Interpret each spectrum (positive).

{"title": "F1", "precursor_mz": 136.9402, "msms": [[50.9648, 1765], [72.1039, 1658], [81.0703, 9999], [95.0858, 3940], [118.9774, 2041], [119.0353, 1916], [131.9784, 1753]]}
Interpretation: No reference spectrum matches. Formula: undetermined. RT 14.5 min. Energy setting: 35.

{"title": "F2", "precursor_mz": 251.1853, "z": "1+", "msms": [[57.0337, 2228, "C3H5O+"], [58.0101, 531], [59.0495, 9999, "C3H7O+"], [59.9801, 592], [94.9300, 713], [139.0259, 586], [156.9895, 585], [161.0658, 727], [176.8757, 2252], [199.2192, 598]]}
Interpretation: Tentatively Tetrapropylene glycol, CC(O)COC(C)COC(C)COC(C)CO (C12H26O5, [M+H]+). A better scan would help confirm this. Confidence 0.66. RT 14.5 min. Energy setting: 35.
Ranked candidates for C12H26O5 [M+H]+: 66% Tetrapropylene glycol, CC(O)COC(C)COC(C)COC(C)CO; 4% CC(O)COC(C)COCC(C)OCC(C)O; 30% none of these

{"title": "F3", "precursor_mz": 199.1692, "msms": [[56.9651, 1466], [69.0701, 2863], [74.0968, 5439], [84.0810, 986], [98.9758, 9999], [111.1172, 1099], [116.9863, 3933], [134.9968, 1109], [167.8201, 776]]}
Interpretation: Ion formula probably C12H23O2+. Much of the strong signal is not assigned to this ion. The spectrum may be mixed. RT 14.5 min. Energy setting: 35.

{"title": "F4", "precursor_mz": 250.2013, "msms": [[57.0339, 9999, "C3H5O+"], [59.0495, 3440, "C3H7O+"], [81.0702, 913, "C6H9+"], [99.0809, 1140, "C6H11O+"], [112.8960, 925], [115.0760, 1157, "C6H11O2+"], [123.0868, 716], [157.1223, 1183, "C9H17O2+ loss of C3H11NO2"], [176.8757, 2235], [210.0993, 682]]}
Interpretation: Ion formula probably C12H28NO4+. Confidence 0.67. RT 14.5 min. Energy setting: 35.
Ranked candidates for C12H24O4 [M+NH4]+: 31% C=CCOCC(C)OCC(C)OCC(C)O; 5% 2-[2-(2-prop-2-enoxypropoxy)propoxy]propan-1-ol, C=CCOC(C)COC(C)COC(C)CO; 64% none of these

{"title": "F5", "precursor_mz": 171.1492, "msms": [[55.0545, 2851, "C4H7+"], [72.0448, 9999, "C3H6NO+ loss of C6H13N"], [72.0667, 1999], [83.0858, 2329, "C6H11+ loss of C3H8N2O"], [89.0712, 3701, "C3H9N2O+ loss of C6H10"], [94.9299, 3686], [112.8961, 4633], [144.9183, 1869], [171.1496, 4707, "C9H19N2O+ precursor"]]}
Interpretation: Tentatively 3-Cyclohexyl-1,1-dimethylurea, CN(C)C(=O)NC1CCCCC1 (C9H18N2O, [M+H]+). Confidence 0.60. RT 14.5 min. Energy setting: 35.
Ranked candidates for C9H18N2O [M+H]+: 60% 3-Cyclohexyl-1,1-dimethylurea, CN(C)C(=O)NC1CCCCC1; 5% N,N,4,4,6-pentamethyl-5,6-dihydro-1,3-oxazin-2-amine, CC1CC(C)(C)N=C(N(C)C)O1; 35% none of these

{"title": "F6", "precursor_mz": 279.1591, "msms": [[57.0702, 1525, "C4H9+"], [59.0495, 2624, "C3H7O+"], [60.0527, 254], [71.0859, 727, "C5H11+"], [85.1014, 550, "C6H13+"], [103.0758, 1581, "C5H11O2+"], [104.0790, 400], [121.0287, 567, "C7H5O2+"], [121.0861, 420, "C5H13O3+"], [149.0238, 9999, "C8H5O3+"], [201.0470, 450], [219.0576, 954]]}
Interpretation: Likely formula C16H22O4 ([M+H]+, ion C16H23O4+). Confidence 0.87. RT 14.5 min. Energy setting: 35.
Ranked candidates for C16H22O4 [M+H]+: 27% Dibutyl phthalate, CCCCOC(=O)c1ccccc1C(=O)OCCCC; 10% Octyl hydrogen phthalate, CCCCCCCCOC(=O)c1ccccc1C(=O)O; 7% Diisobutyl phthalate, CC(C)COC(=O)c1ccccc1C(=O)OCC(C)C; 56% none of these

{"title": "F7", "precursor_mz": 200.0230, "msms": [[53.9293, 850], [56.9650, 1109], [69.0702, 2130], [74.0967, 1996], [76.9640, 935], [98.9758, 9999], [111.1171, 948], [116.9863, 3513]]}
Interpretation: Reads as inorganic or metal-containing ion. Confidence 0.80. RT 14.5 min. Energy setting: 35.

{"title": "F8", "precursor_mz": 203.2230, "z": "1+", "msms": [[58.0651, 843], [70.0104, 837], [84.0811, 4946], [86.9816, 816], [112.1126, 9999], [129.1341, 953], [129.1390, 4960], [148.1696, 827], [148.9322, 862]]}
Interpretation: Ion formula C10H27N4+; adduct and structure open. A better scan would help confirm this. Much of the strong signal is not assigned to this ion. RT 14.5 min. Energy setting: 35.

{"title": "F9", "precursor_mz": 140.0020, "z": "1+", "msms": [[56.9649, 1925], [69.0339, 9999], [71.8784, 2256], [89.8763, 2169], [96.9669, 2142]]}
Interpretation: Reads as inorganic or metal-containing ion. Confidence 0.65. RT 14.5 min. Energy setting: 35.

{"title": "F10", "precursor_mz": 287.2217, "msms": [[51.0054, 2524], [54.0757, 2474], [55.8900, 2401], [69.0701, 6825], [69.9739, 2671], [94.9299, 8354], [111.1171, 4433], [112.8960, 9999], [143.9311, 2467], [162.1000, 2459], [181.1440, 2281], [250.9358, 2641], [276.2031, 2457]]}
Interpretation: Ion formula C16H31O4+; adduct and structure open. A better scan would help confirm this. Much of the strong signal is not assigned to this ion. RT 14.5 min. Energy setting: 35.

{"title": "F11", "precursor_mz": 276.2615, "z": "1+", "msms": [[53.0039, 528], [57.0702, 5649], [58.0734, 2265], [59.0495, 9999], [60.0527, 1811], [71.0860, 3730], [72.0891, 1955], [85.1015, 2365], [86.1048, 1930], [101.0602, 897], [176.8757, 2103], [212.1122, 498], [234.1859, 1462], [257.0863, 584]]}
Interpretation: Likely formula C16H34O3 ([M+H]+, ion C16H35O3+). What was isolated is the M+1 isotope of that ion. Confidence 0.92. RT 14.5 min. Energy setting: 35.

{"title": "F12", "precursor_mz": 233.1747, "msms": [[57.0338, 9999, "C3H5O+"], [59.0493, 2942, "C3H7O+"], [67.0828, 641], [120.0519, 693], [198.8774, 931], [201.8498, 749]]}
Interpretation: Ion formula probably C12H25O4+. Confidence 0.81. RT 14.5 min. Energy setting: 35.
Ranked candidates: 5% Tetrapropylene glycol, CC(O)COC(C)COC(C)COC(C)CO as [M+H-H2O]+; 5% CC=COC(C)COCC(C)OCC(C)O as [M+H]+ (in silico); 90% none of these

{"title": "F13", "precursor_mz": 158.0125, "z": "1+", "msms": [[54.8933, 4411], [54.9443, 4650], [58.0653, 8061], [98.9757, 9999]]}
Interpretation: Reads as inorganic or metal-containing ion. Confidence 0.65. RT 14.5 min. Energy setting: 35.

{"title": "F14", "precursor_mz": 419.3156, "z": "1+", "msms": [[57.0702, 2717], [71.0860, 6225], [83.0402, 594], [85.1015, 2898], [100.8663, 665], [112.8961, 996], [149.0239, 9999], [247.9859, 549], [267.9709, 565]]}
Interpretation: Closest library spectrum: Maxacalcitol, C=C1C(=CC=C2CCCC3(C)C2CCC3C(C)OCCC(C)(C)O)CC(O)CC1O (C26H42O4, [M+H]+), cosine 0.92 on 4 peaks; too weak to name it. Ranked ion formulas (unconfirmed): C26H43O4+ (score 0.89, explains 69%). Under C26H43O4+: fragment formulas: 149.0239 C8H5O3+, 85.1015 C6H13+, 71.0860 C5H11+, 57.0702 C4H9+. RT 14.5 min. Energy setting: 35.

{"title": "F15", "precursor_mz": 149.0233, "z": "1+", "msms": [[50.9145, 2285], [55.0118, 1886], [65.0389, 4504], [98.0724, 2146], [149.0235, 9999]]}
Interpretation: Ion formula C8H5O3+; adduct and structure open. May be an in-source fragment. RT 14.5 min. Energy setting: 35.

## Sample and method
Organism or sample type: Vibrio cholerae
MS platform: Thermo Fusion Orbitrap
Sample: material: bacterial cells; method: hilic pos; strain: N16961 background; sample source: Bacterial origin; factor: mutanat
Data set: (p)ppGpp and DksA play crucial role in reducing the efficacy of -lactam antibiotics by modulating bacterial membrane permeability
